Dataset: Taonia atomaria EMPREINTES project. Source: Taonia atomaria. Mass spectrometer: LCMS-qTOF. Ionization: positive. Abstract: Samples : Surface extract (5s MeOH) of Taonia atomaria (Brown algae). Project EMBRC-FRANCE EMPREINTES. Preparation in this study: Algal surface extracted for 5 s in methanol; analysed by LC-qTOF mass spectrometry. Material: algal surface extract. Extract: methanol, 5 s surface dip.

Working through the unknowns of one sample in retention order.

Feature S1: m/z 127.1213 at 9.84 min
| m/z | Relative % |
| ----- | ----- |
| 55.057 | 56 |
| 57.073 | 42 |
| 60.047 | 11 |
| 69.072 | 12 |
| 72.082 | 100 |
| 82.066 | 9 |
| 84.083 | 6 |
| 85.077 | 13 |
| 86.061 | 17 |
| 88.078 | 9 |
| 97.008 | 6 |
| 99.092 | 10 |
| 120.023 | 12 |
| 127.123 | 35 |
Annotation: Small ions: 99.092 C5H11N2+. Formula: undetermined. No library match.

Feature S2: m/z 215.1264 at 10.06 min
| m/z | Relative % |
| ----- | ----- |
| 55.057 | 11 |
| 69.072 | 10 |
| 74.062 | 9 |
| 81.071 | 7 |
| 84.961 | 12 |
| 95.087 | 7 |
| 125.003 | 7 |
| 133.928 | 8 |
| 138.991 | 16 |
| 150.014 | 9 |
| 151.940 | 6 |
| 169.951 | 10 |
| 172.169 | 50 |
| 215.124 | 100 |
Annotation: Ion formula probably C9H20NaO4+. Much of the strong signal is not assigned to this ion.

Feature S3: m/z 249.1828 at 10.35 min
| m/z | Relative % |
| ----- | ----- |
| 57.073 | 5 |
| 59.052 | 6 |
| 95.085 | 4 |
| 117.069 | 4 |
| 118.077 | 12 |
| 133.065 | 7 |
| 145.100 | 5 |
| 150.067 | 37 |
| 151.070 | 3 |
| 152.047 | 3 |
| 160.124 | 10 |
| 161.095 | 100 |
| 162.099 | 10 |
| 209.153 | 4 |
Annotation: C16H25O2+; most likely C16H24O2 as [M+H]+. No structure assigned. Estimated probability 0.83.
Annotated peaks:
m/z 117.069 C9H9+ (C7H16O2 lost)
m/z 133.065 C9H9O+ (C7H16O lost)
m/z 161.095 C11H13O+ (C5H12O lost)
m/z 209.153 C13H21O2+ (C3H4 lost)

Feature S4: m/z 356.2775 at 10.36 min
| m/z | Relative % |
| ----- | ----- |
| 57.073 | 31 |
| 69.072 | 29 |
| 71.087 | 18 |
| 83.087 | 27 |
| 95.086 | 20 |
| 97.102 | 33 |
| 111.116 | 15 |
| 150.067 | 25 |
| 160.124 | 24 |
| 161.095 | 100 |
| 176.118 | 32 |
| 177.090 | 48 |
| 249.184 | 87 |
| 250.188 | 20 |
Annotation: Ion formula probably C20H38NO4+. Estimated probability 0.53.
Annotated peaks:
m/z 83.087 C6H11+
m/z 95.086 C7H11+
m/z 97.102 C7H13+
m/z 111.116 C8H15+
m/z 161.095 C11H13O+ (C9H25NO3 lost)
m/z 177.090 C11H13O2+ (C9H25NO2 lost)
Ranked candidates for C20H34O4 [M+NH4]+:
1,4-bis(2-tert-butylperoxypropan-2-yl)benzene, CC(C)(C)OOC(C)(C)c1ccc(C(C)(C)OOC(C)(C)C)cc1 0.11
none of these 0.89

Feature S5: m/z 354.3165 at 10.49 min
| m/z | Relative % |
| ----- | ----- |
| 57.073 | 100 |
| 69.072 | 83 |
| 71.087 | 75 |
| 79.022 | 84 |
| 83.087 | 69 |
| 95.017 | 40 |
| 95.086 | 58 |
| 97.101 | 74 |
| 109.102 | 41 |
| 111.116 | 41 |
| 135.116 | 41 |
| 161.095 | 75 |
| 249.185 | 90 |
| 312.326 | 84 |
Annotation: Small ions: 111.116 C8H15+, 109.102 C8H13+, 97.101 C7H13+, 95.086 C7H11+, 83.087 C6H11+. Formula: undetermined. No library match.

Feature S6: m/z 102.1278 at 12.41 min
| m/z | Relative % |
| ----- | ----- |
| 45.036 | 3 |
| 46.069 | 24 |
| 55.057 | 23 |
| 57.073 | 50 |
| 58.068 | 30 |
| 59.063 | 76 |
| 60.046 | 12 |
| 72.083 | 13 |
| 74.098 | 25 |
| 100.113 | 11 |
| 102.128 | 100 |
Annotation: Ion formula C6H16N+; adduct and structure open. A better scan would help confirm this. Much of the strong signal is not assigned to this ion.

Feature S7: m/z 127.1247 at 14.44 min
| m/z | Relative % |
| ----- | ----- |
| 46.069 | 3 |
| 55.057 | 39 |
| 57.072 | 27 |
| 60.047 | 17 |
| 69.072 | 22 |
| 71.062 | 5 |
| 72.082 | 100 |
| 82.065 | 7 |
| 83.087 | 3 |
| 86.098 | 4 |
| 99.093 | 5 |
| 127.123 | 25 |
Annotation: Small ions: 99.093 C5H11N2+, 82.065 C5H8N+. Formula: undetermined. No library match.
